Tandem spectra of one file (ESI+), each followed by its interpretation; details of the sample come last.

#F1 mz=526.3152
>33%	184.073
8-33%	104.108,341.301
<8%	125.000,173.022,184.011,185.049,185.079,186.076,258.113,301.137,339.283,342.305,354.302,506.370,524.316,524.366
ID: Likely the lipid LPS 18:0 (C24H48NO9P, [M+H]+). RT 6.4 min.
Annotated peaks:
  104.108 = C5H14NO+
  341.301 = C21H41O3+

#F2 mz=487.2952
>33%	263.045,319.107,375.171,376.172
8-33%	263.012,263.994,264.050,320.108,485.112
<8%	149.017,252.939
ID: [M+H]+ of C29H43O4P; best candidate, uncertain: CC(C)(C)c1cc2c(c(C(C)(C)C)c1)OP(=O)(O)Oc1c(cc(C(C)(C)C)cc1C(C)(C)C)C2. Class: Organic phosphoric acids and derivatives. RT 7.1 min.
Structure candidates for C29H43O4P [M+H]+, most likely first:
  CC(C)(C)c1cc2c(c(C(C)(C)C)c1)OP(=O)(O)Oc1c(cc(C(C)(C)C)cc1C(C)(C)C)C2: 0.57
  something else: 0.43
Annotated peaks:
  263.045 = C13H12O4P+
  319.107 = C17H20O4P+
  375.171 = C21H28O4P+

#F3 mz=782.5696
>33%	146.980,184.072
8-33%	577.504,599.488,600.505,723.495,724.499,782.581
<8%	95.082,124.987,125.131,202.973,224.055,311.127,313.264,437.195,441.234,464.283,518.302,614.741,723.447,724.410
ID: Ion formula probably C42H82NNaO8P+. RT 5.9 min.
Annotated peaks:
  125.131 = C9H17+
  224.055 = C10H10NO5+
  441.234 = C21H39NaO6P+
  723.495 = C39H73NaO8P+ (loss of C3H9N)

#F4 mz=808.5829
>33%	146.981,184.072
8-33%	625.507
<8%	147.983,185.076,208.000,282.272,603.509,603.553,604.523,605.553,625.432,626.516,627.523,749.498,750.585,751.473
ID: Tentatively the lipid PC 38:5 (C46H82NO8P, [M+H]+). A better scan would help confirm this. RT 6.9 min.
Annotated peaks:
  605.553 = C39H73O4+

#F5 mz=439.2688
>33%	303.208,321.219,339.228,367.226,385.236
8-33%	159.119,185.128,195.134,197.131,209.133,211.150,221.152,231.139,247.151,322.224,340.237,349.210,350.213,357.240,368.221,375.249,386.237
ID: Ion formula probably C24H39O7+. RT 4.9 min.
Annotated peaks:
  197.131 = C15H17+
  209.133 = C16H17+
  221.152 = C14H21O2+
  231.139 = C15H19O2+
  303.208 = C23H27+
  321.219 = C23H29O+
  357.240 = C23H33O3+ (loss of CH6O4)
  367.226 = C24H31O3+ (loss of H8O4)
  375.249 = C23H35O4+ (loss of CH2O2 + H2O)
  385.236 = C24H33O4+ (loss of 3 H2O)

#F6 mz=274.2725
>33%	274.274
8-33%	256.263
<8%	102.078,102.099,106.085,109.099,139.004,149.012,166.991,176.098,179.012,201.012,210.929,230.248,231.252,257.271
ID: Ion formula probably C16H36NO2+. RT 4.8 min.
Annotated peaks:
  106.085 = C4H12NO2+
  230.248 = C14H32NO+ (loss of C2H4O)
  256.263 = C16H34NO+ (loss of H2O)
  274.274 = precursor

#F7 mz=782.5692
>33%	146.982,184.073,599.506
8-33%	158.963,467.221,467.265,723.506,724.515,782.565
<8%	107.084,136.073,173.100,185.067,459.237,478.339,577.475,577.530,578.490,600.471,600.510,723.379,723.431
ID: Likely the lipid PC 36:4 (C44H80NO8P, [M+H]+). RT 6.0 min.
Annotated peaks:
  107.084 = C8H11+
  146.982 = C4H4O4P+
  577.475 = C36H66O3P+
  578.490 = C32H69NO5P+
  599.506 = C39H67O4+
  782.565 = precursor

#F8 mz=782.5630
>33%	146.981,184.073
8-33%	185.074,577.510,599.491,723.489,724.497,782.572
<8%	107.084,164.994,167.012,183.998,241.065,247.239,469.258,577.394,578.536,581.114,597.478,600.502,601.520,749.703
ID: Ion formula probably C42H82NNaO8P+. RT 6.2 min.
Annotated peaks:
  146.981 = C2H5NaO4P+
  723.489 = C39H73NaO8P+ (loss of C3H9N)
  782.572 = precursor

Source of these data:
Mass spectrometer: maXis
Run type: blank
Method: positive mode LC-MS/MS, maXis
Title: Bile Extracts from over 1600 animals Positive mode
Tags: Bile Acids, Animals, Bile Salts
MassIVE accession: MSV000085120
